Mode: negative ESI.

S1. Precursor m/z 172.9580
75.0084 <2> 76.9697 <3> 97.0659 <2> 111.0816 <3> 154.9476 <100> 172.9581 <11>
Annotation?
Reads as inorganic or metal-containing ion. Estimated probability 0.80. Retention time: 40.9 min.

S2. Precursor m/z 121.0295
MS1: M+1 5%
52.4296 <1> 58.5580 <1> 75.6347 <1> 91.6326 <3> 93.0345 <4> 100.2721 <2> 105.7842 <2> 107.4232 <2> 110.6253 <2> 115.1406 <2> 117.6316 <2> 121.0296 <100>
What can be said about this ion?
Composition C7H5O2-; not identified further. A better scan would help confirm this. Retention time: 41.2 min.

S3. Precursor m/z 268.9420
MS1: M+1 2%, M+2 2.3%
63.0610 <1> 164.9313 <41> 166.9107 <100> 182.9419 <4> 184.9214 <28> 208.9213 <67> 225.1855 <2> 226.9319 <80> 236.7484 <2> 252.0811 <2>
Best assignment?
Reads as inorganic or metal-containing ion. Estimated probability 0.80. Retention time: 41.4 min.

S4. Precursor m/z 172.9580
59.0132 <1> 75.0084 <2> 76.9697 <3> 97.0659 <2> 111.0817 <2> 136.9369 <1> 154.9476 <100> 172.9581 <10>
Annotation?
Reads as inorganic or metal-containing ion. A better scan would help confirm this. Estimated probability 0.78. Retention time: 41.5 min.

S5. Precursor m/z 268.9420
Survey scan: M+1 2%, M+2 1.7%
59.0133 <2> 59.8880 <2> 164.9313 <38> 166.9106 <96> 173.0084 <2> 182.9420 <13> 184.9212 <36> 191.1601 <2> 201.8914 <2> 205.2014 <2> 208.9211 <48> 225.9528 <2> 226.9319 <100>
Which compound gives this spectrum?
Reads as inorganic or metal-containing ion. Estimated probability 0.80. Retention time: 41.8 min.

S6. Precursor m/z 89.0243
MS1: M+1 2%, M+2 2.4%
59.0133 <86>[C2H3O2- (loss of CH2O)] 60.9926 <26>[CHO3- (loss of C2H4)] 73.0377 <3> 76.8784 <3> 89.0243 <100>[C3H5O3- precursor]
Which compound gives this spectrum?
Best ion formula, uncertain: C3H5O3-. Estimated probability 0.70. Retention time: 41.8 min.

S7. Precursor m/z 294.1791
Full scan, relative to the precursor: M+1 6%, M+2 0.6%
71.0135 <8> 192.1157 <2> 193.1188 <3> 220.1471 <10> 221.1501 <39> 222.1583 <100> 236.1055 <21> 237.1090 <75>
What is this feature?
Composition C17H25O4-; not identified further. What was isolated is the M+1 isotope of that ion. Retention time: 41.9 min.

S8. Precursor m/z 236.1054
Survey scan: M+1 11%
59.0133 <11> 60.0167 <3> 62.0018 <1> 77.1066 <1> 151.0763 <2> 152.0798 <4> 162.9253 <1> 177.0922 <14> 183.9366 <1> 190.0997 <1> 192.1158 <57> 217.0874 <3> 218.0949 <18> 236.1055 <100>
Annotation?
Precursor loses H2O to 218.0949, CO2 to 192.1158. Candidate ion formulas, none certain: C9H19NO4P-, score 0.08. Retention time: 41.9 min.

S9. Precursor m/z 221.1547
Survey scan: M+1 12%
121.0296 <5>[C7H5O2- (loss of C7H16)] 123.9021 <1> 178.9843 <1> 221.1549 <100>[C14H21O2- precursor]
Best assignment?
Best ion formula, uncertain: C14H21O2-. May be an in-source fragment. Estimated probability 0.88. Retention time: 41.9 min.

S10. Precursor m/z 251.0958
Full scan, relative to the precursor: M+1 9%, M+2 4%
76.9700 <14>[CHO2S- (loss of C9H18O3)] 79.9571 <16> 101.1063 <2> 112.9367 <2> 118.9447 <2> 120.9602 <100>[C2HO4S- (loss of C8H18O)] 128.9110 <2> 130.9437 <3> 251.0959 <77>[C10H19O5S- precursor]
Which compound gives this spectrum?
Tentatively 2-octoxy-2-oxoethanesulfonic acid, CCCCCCCCOC(=O)CS(=O)(=O)O or a related isomer (C10H20O5S, [M-H]-). Class: Organic sulfonic acids and derivatives. Estimated probability 0.50. Retention time: 41.9 min.
Possible structures for C10H20O5S [M-H]- (probability): 2-octoxy-2-oxoethanesulfonic acid, CCCCCCCCOC(=O)CS(=O)(=O)O: 0.29; 2-(6-methylheptoxy)-2-oxoethanesulfonic acid, CC(C)CCCCCOC(=O)CS(=O)(=O)O: 0.06; CCCCC(CC)COC(=O)CS(=O)(=O)O (in silico): 0.05; none of these: 0.60

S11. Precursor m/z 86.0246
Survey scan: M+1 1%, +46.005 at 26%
57.9928 <12>[CNO2- (loss of C2H4)] 58.0292 <2>[C2H4NO- (loss of CO)] 68.0139 <2>[C3H2NO- (loss of H2O)] 86.0246 <100>[C3H4NO2- precursor]
Identity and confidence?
Best ion formula, uncertain: C3H4NO2-. Estimated probability 0.73. Retention time: 41.9 min.
Possible structures for C3H5NO2 [M-H]- (probability): Dehydroalanine, C=C(N)C(=O)O: 0.11; 4,5-dihydro-1,2-oxazol-3-ol, OC1=NOCC1: 0.03; none of these: 0.86

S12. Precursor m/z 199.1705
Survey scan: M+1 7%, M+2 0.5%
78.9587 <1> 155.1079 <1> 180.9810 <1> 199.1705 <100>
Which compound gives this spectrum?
Likely formula C12H24O2 ([M-H]-, ion C12H23O2-). Retention time: 42.0 min.

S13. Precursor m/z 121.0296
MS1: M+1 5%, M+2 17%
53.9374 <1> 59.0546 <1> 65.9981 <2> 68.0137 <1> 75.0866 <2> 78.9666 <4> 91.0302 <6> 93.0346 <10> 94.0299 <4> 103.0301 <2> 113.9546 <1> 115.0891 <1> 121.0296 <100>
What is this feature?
Likely formula C7H6O2 ([M-H]-, ion C7H5O2-). Retention time: 42.0 min.

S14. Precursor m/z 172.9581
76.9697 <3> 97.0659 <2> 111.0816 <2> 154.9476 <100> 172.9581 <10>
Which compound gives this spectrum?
Reads as inorganic or metal-containing ion. Estimated probability 0.80. Retention time: 42.0 min.

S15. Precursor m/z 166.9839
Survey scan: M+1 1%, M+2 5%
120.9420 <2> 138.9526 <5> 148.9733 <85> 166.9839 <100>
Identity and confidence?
Probably not a sample metabolite as such: iron adduct ion, FeC3H11O2S-. Estimated probability 0.82. Retention time: 42.0 min.

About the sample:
Source: Mus musculus
Instrument: Thermo Exactive Plus Orbitrap
Study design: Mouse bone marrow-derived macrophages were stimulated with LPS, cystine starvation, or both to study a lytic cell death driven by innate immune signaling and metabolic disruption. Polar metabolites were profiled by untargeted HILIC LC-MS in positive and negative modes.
This injection: method: HILIC, negative mode; material: bone marrow-derived macrophages; treatment: medium control (no LPS, complete medium); genotype: wild type; time: 9 h
Project: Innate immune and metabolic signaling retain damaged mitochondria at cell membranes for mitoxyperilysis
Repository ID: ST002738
